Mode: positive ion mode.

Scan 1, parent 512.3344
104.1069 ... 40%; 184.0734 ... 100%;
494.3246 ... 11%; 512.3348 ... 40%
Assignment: Tentatively the lipid LPC 16:0;O (C24H50NO8P, [M+H]+). Confidence 0.99. Retention 3.7 min.
Peak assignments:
m/z 104.1069 C5H14NO+
m/z 184.0734 C5H15NO4P+
m/z 494.3246 C24H49NO7P+ (loss of H2O)
m/z 512.3348 precursor

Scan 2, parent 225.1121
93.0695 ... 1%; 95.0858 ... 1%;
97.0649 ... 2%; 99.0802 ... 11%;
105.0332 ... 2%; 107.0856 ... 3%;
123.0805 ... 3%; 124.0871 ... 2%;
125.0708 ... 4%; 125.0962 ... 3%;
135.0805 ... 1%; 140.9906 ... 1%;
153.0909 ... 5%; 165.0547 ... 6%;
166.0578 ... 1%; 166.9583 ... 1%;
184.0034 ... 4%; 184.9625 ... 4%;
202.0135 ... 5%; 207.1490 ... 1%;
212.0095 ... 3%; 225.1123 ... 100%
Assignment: C12H17O4+; most likely C12H16O4 as [M+H]+. No structure assigned. A better scan would help confirm this. Confidence 0.89. Retention 3.7 min.
Peak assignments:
m/z 93.0695 C7H9+
m/z 95.0858 C7H11+
m/z 97.0649 C6H9O+
m/z 99.0802 C6H11O+
m/z 105.0332 C7H5O+
m/z 107.0856 C8H11+
m/z 123.0805 C8H11O+
m/z 125.0962 C8H13O+
m/z 135.0805 C9H11O+ (loss of C3H6O3)
m/z 153.0909 C9H13O2+ (loss of C3H4O2)
m/z 165.0547 C9H9O3+ (loss of C3H8O)
m/z 225.1123 precursor

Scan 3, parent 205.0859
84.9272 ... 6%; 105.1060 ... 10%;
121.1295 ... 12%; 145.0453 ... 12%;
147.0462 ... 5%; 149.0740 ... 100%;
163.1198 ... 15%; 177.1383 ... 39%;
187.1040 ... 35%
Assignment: Best ion formula, uncertain: C12H13O3+. A better scan would help confirm this. Much of the strong signal is not assigned to this ion. Retention 3.6 min.

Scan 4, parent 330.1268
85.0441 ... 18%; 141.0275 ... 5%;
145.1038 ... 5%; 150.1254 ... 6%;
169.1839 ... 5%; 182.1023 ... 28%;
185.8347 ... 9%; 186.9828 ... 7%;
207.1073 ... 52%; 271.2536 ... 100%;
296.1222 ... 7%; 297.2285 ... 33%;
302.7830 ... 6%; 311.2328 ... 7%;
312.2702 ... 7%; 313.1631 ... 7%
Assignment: The ion is C17H20N3O2S+. A better scan would help confirm this. Much of the strong signal is not assigned to this ion. Retention 3.7 min.

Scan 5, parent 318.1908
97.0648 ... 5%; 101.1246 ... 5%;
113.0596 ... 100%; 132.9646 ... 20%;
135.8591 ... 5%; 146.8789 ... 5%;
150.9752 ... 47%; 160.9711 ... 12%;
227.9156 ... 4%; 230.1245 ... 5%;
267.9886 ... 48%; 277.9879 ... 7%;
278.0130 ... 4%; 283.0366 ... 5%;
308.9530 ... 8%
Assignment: The ion is C15H28NO6+. A better scan would help confirm this. Retention 3.7 min.

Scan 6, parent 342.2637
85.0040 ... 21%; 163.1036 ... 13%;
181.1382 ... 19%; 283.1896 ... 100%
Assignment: Best ion formula, uncertain: C19H36NO4+. Confidence 0.72. Retention 3.7 min.
Peak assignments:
m/z 283.1896 C16H27O4+ (loss of C3H9N)

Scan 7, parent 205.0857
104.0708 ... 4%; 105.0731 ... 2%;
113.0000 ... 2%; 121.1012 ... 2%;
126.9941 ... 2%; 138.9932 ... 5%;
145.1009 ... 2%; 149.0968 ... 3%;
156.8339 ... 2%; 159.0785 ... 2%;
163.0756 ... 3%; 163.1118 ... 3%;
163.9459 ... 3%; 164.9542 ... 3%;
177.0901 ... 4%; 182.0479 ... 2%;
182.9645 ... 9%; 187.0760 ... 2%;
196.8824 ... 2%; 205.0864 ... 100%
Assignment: The ion is C12H13O3+. A better scan would help confirm this. Retention 3.8 min.

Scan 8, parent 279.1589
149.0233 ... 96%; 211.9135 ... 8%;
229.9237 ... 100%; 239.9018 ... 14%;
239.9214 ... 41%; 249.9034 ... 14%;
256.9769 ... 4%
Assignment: Best ion formula, uncertain: C16H23O4+. Much of the strong signal is not assigned to this ion. Retention 3.7 min.

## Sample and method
Species: Homo sapiens
MS platform: LTQ Velos ETD
Material: blood plasma
Method: LC-MS/MS lipidomics positive mode
Clinical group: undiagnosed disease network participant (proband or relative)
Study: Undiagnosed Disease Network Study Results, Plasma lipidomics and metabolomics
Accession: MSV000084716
